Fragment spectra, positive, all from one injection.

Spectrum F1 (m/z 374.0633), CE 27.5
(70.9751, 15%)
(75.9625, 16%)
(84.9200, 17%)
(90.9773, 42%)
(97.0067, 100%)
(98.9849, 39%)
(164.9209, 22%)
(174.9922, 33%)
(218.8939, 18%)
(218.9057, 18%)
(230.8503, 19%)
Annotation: Likely inorganic or metal-containing ion. This scan alone may not settle the call. Confidence 0.78. The spectrum may be mixed. Observed at 2.4 min.

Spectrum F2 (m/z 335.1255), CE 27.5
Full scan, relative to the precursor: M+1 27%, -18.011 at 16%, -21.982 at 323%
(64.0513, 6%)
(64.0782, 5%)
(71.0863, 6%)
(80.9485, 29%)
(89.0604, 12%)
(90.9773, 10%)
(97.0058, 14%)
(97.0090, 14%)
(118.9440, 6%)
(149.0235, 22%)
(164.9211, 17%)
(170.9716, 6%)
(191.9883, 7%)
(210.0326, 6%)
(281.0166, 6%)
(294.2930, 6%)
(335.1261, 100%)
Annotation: The ion is C19H20NaO4+. This ion alone may not settle the call. Observed at 2.4 min.

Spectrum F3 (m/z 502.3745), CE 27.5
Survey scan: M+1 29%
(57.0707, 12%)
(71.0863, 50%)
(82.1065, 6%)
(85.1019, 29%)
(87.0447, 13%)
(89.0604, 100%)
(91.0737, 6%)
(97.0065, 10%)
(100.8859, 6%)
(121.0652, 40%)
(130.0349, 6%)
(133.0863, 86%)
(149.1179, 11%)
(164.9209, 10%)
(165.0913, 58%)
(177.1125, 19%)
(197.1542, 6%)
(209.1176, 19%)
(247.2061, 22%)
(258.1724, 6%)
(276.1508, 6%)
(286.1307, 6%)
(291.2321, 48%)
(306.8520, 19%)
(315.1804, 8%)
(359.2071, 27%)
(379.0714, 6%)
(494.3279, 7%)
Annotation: Tentatively CCCCCCCCCc1ccc(OCCOCCOCCOCCOCCOCCO)cc1 or a related isomer (C27H48O7, [M+NH4]+). Class: Phenol ethers. Confidence 0.52. Observed at 2.4 min.
Peak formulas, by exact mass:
  359.2071 = C18H31O7+
  315.1804 = C16H27O6+
  247.2061 = C17H27O+
  209.1176 = C12H17O3+
  197.1542 = C12H21O2+
  165.0913 = C10H13O2+
  149.1179 = C7H17O3+
  121.0652 = C8H9O+
  87.0447 = C4H7O2+
  85.1019 = C6H13+
  71.0863 = C5H11+
  57.0707 = C4H9+
Structure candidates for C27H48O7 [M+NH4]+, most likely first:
  CCCCCCCCCc1ccc(OCCOCCOCCOCCOCCOCCO)cc1 (41%)
  CCCCCCC(C)(C)c1ccc(OCCOCCOCCOCCOCCOCCO)cc1 (15%)
  CCCCCCCCCc1ccccc1OCCOCCOCCOCCOCCOCCO (5%)
  not listed (39%)

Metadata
Source: Homo sapiens
Instrument: Thermo Q Exactive Orbitrap
Strain: TERT-hWA
Material: Adipocyte spheroids
Extract: ACN phase
Time: day 0
Method: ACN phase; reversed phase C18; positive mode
Treatment: adipogenic differentiation cocktail
Title: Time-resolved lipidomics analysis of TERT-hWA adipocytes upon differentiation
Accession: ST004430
